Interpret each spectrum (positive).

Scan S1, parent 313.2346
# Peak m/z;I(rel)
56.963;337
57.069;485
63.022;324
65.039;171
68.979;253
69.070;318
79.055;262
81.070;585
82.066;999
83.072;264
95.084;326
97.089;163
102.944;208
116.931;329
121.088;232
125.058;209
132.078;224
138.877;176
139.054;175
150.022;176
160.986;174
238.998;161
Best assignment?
Low-mass fragments fit 81.070 C6H9+, 69.070 C5H9+, 65.039 C5H5+. No confident formula. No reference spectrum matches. RT = 10.6 min

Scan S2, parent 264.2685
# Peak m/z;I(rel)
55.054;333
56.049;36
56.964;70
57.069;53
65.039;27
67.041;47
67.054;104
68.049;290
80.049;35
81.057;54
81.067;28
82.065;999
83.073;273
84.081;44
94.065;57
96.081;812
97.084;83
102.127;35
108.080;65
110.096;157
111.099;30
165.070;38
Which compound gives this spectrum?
Likely formula C18H33N ([M+H]+, ion C18H34N+). Confidence 0.79. RT = 10.4 min.
Fragment ions: 55.054: C4H7+; 57.069: C4H9+; 67.054: C5H7+; 68.049: C4H6N+; 82.065: C5H8N+; 84.081: C5H10N+; 94.065: C6H8N+; 96.081: C6H10N+; 108.080: C7H10N+; 110.096: C7H12N+

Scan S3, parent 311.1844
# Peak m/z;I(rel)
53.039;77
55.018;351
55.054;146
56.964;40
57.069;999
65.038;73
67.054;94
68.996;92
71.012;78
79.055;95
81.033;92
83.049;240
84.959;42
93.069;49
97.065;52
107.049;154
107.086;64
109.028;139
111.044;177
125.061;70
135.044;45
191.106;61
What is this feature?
Ion formula probably C17H27O5+. This scan alone may not settle the call. Confidence 0.59. RT = 8.8 min.
Fragment ions: 53.039: C4H5+; 55.018: C3H3O+; 55.054: C4H7+; 57.069: C4H9+; 65.038: C5H5+; 67.054: C5H7+; 68.996: C3HO2+; 71.012: C3H3O2+; 79.055: C6H7+; 81.033: C5H5O+; 83.049: C5H7O+; 93.069: C7H9+; 97.065: C6H9O+; 107.049: C7H7O+; 107.086: C8H11+; 109.028: C6H5O2+; 111.044: C6H7O2+; 135.044: C8H7O2+; 191.106: C12H15O2+

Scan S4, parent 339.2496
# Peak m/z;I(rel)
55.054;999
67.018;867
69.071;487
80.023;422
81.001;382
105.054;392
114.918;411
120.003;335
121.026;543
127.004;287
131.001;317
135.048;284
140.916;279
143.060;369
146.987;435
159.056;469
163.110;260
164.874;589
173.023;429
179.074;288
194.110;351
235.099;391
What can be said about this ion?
Low-mass fragments fit 67.018 C4H3O+, 55.054 C4H7+. No confident formula. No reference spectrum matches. RT = 9.1 min

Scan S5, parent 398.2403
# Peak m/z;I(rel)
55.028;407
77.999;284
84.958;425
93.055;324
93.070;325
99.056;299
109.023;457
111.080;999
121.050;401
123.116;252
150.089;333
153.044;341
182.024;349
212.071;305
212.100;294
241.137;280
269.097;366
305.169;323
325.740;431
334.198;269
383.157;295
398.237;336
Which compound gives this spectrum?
Low-mass fragments fit 123.116 C9H15+, 93.070 C7H9+, 93.055 C3H9O3+. No confident formula. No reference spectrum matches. RT = 9.1 min

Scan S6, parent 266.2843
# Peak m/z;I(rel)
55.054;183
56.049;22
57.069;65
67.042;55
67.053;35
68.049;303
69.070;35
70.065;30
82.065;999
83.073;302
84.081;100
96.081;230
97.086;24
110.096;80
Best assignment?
Tentatively 5-methyl-4-tridecyl-3,4-dihydro-2H-pyrrole, CCCCCCCCCCCCCC1CCN=C1C or a related isomer (C18H35N, [M+H]+). Confidence 0.58. RT = 10.8 min.
Chance of each structure for C18H35N [M+H]+: 0.58 5-methyl-4-tridecyl-3,4-dihydro-2H-pyrrole, CCCCCCCCCCCCCC1CCN=C1C; 0.05 6-tridecyl-2,3,4,5-tetrahydropyridine, CCCCCCCCCCCCCC1=NCCCC1; 0.37 something else
Fragment ions: 55.054: C4H7+; 57.069: C4H9+; 68.049: C4H6N+; 82.065: C5H8N+; 84.081: C5H10N+; 96.081: C6H10N+; 110.096: C7H12N+

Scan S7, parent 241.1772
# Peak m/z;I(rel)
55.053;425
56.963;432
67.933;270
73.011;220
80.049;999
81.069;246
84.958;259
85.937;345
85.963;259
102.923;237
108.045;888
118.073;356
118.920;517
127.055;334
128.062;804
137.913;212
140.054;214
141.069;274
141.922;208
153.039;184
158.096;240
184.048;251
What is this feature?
No confident formula. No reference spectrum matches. RT = 10.0 min

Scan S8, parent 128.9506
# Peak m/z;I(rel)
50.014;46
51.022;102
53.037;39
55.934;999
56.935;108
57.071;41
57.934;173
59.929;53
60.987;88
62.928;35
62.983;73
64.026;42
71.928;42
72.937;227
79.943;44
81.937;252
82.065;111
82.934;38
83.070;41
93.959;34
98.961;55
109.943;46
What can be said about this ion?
Reads as inorganic or metal-containing ion. Confidence 0.80. RT = 9.3 min

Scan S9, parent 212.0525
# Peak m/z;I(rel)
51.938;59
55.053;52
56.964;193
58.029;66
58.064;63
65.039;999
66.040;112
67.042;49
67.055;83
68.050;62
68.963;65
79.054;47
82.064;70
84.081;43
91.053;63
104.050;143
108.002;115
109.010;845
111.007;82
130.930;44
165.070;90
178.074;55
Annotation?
[M+H]+ of C13H9NS, probably 2-phenyl-1,3-benzothiazole, c1ccc(-c2nc3ccccc3s2)cc1. Confidence 0.72. RT = 10.9 min.
Chance of each structure for C13H9NS [M+H]+: 0.72 2-phenyl-1,3-benzothiazole, c1ccc(-c2nc3ccccc3s2)cc1; 0.28 something else
Fragment ions: 65.039: C5H5+; 91.053: C7H7+; 104.050: C7H6N+; 108.002: C6H4S+•; 109.010: C6H5S+; 165.070: C13H9+ (HNS lost)

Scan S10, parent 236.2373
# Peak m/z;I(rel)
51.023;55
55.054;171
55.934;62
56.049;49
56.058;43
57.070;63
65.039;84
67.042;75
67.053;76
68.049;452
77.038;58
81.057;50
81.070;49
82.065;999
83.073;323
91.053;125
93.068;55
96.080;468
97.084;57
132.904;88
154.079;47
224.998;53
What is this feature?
Likely formula C16H29N ([M+H]+, ion C16H30N+). Confidence 0.81. RT = 8.5 min.
Chance of each structure for C16H29N [M+H]+: 0.12 CCCCCCC=CCCCC1CCN=C1C (in silico); 0.88 something else
Fragment ions: 51.023: C4H3+; 55.054: C4H7+; 56.049: C3H6N+; 57.070: C4H9+; 65.039: C5H5+; 67.053: C5H7+; 68.049: C4H6N+; 77.038: C6H5+; 81.070: C6H9+; 82.065: C5H8N+; 91.053: C7H7+; 96.080: C6H10N+

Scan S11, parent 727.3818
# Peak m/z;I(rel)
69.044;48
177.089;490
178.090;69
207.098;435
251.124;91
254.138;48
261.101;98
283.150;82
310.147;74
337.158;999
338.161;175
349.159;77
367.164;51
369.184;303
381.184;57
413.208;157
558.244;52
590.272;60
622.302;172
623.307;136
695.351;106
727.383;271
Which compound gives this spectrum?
Ion formula probably C27H52N12NaO10+. Confidence 0.52. RT = 9.6 min.
Chance of each structure for C27H52N12O10 [M+Na]+: 0.46 COCN(COC)c1nc(N(COC)COC)nc(N(COC)CN(COC)c2nc(N(COC)COC)nc(N(COC)COC)n2)n1; 0.54 something else
Fragment ions: 69.044: C3H5N2+; 177.089: C9H14NaO2+; 727.383: C27H52N12NaO10+ precursor

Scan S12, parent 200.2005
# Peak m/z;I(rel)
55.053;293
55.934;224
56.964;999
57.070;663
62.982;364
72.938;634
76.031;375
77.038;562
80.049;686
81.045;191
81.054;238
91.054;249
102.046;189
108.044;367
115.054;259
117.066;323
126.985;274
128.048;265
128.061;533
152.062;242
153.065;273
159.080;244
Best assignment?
Ion formula probably C12H26NO+. Some main peaks are unassigned, so the spectrum may be mixed. RT = 10.4 min

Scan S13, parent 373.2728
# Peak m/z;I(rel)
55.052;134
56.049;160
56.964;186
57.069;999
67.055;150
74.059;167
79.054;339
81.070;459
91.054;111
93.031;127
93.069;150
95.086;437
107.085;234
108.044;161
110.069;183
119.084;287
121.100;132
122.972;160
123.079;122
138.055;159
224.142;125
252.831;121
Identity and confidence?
Ion formula probably C24H37O3+. Confidence 0.58. RT = 9.1 min.
Fragment ions: 57.069: C4H9+; 67.055: C5H7+; 79.054: C6H7+; 81.070: C6H9+; 91.054: C7H7+; 95.086: C7H11+; 107.085: C8H11+; 121.100: C9H13+

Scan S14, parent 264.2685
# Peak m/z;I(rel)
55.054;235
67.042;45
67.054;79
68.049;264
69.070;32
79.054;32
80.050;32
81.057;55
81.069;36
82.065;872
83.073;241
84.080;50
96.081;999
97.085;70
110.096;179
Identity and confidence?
Likely formula C18H33N ([M+H]+, ion C18H34N+). Confidence 0.79. RT = 9.7 min.
Fragment ions: 55.054: C4H7+; 67.054: C5H7+; 68.049: C4H6N+; 82.065: C5H8N+; 84.080: C5H10N+; 96.081: C6H10N+; 110.096: C7H12N+

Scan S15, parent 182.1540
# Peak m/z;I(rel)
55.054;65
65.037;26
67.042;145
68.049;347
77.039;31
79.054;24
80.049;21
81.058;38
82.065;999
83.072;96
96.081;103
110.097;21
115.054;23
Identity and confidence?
Likely formula C11H19NO ([M+H]+, ion C11H20NO+). Confidence 0.86. RT = 9.7 min.
Fragment ions: 55.054: C4H7+; 68.049: C4H6N+; 82.065: C5H8N+; 96.081: C6H10N+ (C5H10O lost)

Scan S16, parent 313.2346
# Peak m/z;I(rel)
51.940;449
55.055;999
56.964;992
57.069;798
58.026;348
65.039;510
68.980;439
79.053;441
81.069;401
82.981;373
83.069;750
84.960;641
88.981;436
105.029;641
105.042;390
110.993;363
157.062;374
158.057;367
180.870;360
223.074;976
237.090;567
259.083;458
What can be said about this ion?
Low-mass fragments fit 79.053 C6H7+, 65.039 C5H5+. No confident formula. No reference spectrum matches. RT = 11.2 min

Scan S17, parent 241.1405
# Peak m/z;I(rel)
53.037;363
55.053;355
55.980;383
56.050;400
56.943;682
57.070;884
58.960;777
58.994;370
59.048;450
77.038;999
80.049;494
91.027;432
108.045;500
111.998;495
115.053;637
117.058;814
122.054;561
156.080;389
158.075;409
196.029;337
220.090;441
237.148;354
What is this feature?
Low-mass fragments fit 80.049 C5H6N+, 57.070 C4H9+. No confident formula. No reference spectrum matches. RT = 8.7 min

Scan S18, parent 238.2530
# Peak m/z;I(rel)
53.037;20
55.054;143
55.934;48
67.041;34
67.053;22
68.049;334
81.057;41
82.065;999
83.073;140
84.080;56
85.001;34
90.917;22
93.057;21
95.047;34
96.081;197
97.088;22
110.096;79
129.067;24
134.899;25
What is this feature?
Tentatively 5-methyl-4-undecyl-3,4-dihydro-2H-pyrrole, CCCCCCCCCCCC1CCN=C1C or a related isomer (C16H31N, [M+H]+). Confidence 0.52. RT = 9.6 min.
Chance of each structure for C16H31N [M+H]+: 0.52 5-methyl-4-undecyl-3,4-dihydro-2H-pyrrole, CCCCCCCCCCCC1CCN=C1C; 0.03 5-dodecyl-2,3-dihydro-1H-pyrrole, CCCCCCCCCCCCC1=CCCN1; 0.45 something else
Fragment ions: 55.054: C4H7+; 68.049: C4H6N+; 82.065: C5H8N+; 84.080: C5H10N+; 96.081: C6H10N+; 110.096: C7H12N+

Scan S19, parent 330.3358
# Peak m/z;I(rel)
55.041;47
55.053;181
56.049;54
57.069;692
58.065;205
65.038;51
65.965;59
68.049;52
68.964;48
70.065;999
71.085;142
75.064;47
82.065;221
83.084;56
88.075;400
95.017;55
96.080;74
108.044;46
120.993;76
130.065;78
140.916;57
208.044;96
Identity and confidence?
Likely formula C20H43NO2 ([M+H]+, ion C20H44NO2+). Confidence 0.84. RT = 10.6 min.
Chance of each structure: 0.31 2-[hexadecyl(2-hydroxyethyl)amino]ethanol, CCCCCCCCCCCCCCCCN(CCO)CCO as [M+H]+; 0.05 ethyl stearate, CCCCCCCCCCCCCCCCCC(=O)OCC as [M+NH4]+; 0.64 something else
Fragment ions: 55.053: C4H7+; 56.049: C3H6N+; 57.069: C4H9+; 58.065: C3H8N+; 65.038: C5H5+; 68.049: C4H6N+; 70.065: C4H8N+; 71.085: C5H11+; 82.065: C5H8N+; 88.075: C4H10NO+; 96.080: C6H10N+

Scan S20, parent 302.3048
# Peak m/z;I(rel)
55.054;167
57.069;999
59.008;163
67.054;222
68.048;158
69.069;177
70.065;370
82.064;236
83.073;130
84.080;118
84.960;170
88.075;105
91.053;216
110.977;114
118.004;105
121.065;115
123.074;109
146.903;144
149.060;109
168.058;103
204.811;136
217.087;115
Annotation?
Ion formula probably C18H40NO2+. Confidence 0.68. RT = 9.3 min.
Fragment ions: 55.054: C4H7+; 57.069: C4H9+; 67.054: C5H7+; 69.069: C5H9+

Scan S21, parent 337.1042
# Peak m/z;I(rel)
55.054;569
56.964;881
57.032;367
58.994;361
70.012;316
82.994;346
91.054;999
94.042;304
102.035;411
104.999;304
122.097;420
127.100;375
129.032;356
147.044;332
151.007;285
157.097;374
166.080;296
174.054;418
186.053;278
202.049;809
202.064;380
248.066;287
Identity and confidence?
Low-mass fragments fit 157.097 C7H13N2O2+, 122.097 C8H12N+, 91.054 C7H7+, 55.054 C4H7+. Commonly read as 91.054 (benzyl or tropylium), though other structures fit. No confident formula. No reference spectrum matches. RT = 10.1 min

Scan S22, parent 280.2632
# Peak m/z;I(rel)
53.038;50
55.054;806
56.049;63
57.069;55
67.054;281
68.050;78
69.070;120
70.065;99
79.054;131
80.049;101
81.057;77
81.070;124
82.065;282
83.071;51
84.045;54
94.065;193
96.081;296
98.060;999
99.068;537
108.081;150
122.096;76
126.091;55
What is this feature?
Likely formula C18H33NO ([M+H]+, ion C18H34NO+). Confidence 0.86. RT = 8.9 min.
Fragment ions: 53.038: C4H5+; 55.054: C4H7+; 56.049: C3H6N+; 57.069: C4H9+; 67.054: C5H7+; 68.050: C4H6N+; 69.070: C5H9+; 70.065: C4H8N+; 79.054: C6H7+; 80.049: C5H6N+; 81.070: C6H9+; 82.065: C5H8N+; 84.045: C4H6NO+; 94.065: C6H8N+; 96.081: C6H10N+; 98.060: C5H8NO+; 108.081: C7H10N+; 122.096: C8H12N+; 126.091: C7H12NO+

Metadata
Listed for the study as a whole: bacterial community associated with wheatgrass, Agropyron cristatum
Instrument: Agilent iFunnel 6550 Q-ToF LC/MS System
Study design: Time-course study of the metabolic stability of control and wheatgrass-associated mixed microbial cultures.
This injection: material: mixed microbial culture
Title: Metabolic output from Wheatgrass Mixed Microbial Culture
